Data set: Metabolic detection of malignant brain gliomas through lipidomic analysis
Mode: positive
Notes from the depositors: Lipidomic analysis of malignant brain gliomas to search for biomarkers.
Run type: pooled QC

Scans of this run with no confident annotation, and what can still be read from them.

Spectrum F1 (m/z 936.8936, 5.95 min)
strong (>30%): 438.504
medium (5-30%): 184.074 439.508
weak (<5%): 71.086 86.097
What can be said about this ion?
Best ion formula, uncertain: C59H118NO6+.
Peaks:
  m/z 438.504 C30H64N+
  m/z 184.074 C9H12O4+•

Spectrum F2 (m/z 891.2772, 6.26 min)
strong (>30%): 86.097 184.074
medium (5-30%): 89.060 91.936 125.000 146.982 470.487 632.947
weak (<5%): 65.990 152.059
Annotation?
Fragments with one fitting formula: 89.060 C4H9O2+, 86.097 C5H12N+.

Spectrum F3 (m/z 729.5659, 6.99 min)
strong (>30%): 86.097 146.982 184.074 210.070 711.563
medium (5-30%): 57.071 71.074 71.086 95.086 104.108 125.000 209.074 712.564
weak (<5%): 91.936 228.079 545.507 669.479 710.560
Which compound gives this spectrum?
Fragments with one fitting formula: 104.108 C5H14NO+, 95.086 C7H11+, 86.097 C5H12N+, 71.086 C5H11+, 57.071 C4H9+.
